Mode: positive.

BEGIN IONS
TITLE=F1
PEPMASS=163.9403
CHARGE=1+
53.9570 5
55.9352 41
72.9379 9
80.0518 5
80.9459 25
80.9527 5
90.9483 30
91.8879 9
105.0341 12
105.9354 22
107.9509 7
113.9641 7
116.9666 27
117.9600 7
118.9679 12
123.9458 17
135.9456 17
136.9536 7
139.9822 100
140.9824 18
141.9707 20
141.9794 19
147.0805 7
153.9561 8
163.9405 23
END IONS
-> Reads as inorganic or metal-containing ion. tR 0.1 min.

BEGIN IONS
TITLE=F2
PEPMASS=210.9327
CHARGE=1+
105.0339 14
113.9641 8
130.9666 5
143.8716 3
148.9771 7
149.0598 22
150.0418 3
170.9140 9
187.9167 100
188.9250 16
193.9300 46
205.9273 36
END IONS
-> Reads as inorganic or metal-containing ion. tR 0.1 min.

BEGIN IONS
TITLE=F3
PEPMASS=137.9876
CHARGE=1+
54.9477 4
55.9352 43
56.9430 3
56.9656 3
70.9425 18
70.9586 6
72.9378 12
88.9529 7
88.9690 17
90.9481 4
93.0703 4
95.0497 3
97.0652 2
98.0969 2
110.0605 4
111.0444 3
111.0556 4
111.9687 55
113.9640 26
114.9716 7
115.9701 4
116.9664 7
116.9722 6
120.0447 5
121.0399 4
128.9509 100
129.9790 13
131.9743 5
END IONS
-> Reads as inorganic or metal-containing ion. tR 0.1 min.

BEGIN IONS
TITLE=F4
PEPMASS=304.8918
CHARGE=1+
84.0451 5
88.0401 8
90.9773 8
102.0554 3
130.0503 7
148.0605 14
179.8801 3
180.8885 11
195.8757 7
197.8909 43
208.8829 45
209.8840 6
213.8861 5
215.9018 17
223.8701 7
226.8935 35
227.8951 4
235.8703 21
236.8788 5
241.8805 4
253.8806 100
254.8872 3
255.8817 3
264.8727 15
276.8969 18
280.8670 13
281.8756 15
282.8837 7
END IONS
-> Reads as inorganic or metal-containing ion. tR 0.1 min.

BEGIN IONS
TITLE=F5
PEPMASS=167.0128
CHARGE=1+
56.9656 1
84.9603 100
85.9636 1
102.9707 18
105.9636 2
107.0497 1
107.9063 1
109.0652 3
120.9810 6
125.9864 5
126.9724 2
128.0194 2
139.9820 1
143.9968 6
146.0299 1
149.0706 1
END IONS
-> Reads as inorganic or metal-containing ion. tR 0.1 min.

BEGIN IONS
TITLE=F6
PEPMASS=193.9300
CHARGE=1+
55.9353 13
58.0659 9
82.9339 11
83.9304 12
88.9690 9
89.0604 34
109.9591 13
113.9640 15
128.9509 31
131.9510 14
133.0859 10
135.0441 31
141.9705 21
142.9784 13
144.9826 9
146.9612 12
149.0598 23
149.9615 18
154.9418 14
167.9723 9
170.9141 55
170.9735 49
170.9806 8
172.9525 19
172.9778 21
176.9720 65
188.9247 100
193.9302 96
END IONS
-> Reads as inorganic or metal-containing ion. tR 0.1 min.

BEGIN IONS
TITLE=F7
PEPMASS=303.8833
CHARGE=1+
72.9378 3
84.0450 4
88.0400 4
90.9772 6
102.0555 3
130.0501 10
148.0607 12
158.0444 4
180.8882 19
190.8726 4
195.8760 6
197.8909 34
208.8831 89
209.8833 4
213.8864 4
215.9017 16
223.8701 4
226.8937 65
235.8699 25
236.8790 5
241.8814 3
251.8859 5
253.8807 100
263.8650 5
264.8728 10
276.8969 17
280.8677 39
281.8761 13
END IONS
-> Reads as inorganic or metal-containing ion. tR 0.1 min.

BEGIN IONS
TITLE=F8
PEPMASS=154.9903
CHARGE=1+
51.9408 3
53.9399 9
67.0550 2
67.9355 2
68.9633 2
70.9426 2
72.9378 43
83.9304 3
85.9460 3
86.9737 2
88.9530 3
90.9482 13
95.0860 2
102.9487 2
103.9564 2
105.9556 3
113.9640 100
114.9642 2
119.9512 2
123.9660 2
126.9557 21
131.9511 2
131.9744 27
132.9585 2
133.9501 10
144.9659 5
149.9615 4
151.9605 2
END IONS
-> Reads as inorganic or metal-containing ion. tR 0.1 min.

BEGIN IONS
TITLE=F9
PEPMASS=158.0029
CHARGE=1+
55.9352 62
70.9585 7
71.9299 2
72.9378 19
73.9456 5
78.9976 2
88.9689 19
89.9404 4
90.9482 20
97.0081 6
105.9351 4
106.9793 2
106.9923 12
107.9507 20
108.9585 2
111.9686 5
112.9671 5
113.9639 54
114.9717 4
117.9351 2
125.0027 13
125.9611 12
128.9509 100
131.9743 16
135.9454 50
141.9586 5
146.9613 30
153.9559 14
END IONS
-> Reads as inorganic or metal-containing ion. tR 0.2 min.

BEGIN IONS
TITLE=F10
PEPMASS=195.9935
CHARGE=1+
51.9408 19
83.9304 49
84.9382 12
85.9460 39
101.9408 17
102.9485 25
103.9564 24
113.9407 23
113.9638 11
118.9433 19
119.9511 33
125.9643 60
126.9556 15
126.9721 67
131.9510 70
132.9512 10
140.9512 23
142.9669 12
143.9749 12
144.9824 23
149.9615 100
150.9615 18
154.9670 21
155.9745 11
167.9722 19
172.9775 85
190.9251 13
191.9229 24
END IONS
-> Reads as inorganic or metal-containing ion. tR 0.2 min.

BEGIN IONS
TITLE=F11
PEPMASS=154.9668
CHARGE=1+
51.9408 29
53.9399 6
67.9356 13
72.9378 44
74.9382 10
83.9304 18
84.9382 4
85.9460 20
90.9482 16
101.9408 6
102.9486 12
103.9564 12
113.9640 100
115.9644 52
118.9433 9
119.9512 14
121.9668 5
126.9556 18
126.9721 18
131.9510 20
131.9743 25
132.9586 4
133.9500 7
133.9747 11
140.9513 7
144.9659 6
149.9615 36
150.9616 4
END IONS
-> Reads as inorganic or metal-containing ion. tR 0.2 min.

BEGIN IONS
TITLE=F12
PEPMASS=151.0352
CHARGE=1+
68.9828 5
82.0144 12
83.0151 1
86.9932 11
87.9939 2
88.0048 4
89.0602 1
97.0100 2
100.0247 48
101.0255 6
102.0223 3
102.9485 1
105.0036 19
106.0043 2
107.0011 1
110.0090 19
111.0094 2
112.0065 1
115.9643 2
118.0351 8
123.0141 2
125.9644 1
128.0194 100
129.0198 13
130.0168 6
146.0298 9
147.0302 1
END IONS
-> Probably not a sample metabolite as such: magnesium adduct ion, MgC5H7N2O2+. tR 0.2 min.

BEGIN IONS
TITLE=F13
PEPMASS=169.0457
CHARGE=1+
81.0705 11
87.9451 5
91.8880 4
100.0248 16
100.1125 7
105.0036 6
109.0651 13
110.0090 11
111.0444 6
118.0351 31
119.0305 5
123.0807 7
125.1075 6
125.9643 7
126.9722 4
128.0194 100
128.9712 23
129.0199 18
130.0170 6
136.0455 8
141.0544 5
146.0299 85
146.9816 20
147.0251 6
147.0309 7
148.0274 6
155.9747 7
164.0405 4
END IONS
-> Probably not a sample metabolite as such: magnesium adduct ion, MgC5H9N2O3+. A better scan would help confirm this. tR 0.2 min.

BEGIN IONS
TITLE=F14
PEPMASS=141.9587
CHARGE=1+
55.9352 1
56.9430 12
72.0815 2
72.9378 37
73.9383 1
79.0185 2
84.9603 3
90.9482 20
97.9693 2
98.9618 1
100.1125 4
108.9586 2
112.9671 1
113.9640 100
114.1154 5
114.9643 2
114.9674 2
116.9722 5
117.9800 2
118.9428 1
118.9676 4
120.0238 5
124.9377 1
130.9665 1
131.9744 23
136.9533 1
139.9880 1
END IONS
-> Reads as inorganic or metal-containing ion. tR 0.2 min.

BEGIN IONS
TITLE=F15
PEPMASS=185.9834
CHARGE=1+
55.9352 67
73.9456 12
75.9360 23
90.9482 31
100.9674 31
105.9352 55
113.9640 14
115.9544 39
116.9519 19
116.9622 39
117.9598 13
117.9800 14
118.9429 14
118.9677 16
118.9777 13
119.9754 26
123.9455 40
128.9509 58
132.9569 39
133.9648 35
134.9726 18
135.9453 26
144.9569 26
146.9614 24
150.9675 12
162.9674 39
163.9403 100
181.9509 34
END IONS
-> Reads as inorganic or metal-containing ion. tR 0.2 min.

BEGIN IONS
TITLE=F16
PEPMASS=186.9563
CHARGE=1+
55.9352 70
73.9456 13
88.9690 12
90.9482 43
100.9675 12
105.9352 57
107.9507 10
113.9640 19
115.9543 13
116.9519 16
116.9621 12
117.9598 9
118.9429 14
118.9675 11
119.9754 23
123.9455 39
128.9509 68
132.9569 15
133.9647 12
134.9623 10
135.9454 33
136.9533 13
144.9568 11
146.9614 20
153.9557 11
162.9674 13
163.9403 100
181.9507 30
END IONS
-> Reads as inorganic or metal-containing ion. tR 0.2 min.

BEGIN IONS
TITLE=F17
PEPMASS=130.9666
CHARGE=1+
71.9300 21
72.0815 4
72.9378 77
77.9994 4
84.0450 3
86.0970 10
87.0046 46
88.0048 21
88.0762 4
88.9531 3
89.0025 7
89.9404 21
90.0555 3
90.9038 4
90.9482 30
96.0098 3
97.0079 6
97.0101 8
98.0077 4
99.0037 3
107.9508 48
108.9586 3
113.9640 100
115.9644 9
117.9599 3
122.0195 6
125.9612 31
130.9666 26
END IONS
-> Probably not a sample metabolite as such: iron adduct ion, FeC2H5NO2+. tR 0.2 min.

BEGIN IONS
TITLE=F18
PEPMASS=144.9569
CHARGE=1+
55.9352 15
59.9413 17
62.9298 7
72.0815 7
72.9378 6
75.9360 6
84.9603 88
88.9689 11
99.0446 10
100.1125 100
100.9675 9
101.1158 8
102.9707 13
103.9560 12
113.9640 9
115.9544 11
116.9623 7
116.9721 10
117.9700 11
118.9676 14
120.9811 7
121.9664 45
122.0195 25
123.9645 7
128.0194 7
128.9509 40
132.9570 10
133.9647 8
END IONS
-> Reads as inorganic or metal-containing ion. tR 0.2 min.

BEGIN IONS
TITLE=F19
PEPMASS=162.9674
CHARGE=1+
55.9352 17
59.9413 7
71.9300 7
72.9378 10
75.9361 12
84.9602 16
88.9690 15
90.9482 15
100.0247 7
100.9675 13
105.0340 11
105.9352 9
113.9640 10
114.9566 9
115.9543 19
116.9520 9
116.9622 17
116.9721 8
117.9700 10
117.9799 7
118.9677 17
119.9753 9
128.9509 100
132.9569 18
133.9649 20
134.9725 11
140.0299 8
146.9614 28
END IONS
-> Reads as inorganic or metal-containing ion. tR 0.3 min.

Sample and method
MS platform: Q Exactive
Study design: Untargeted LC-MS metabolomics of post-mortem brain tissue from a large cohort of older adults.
Run type: blank
Title: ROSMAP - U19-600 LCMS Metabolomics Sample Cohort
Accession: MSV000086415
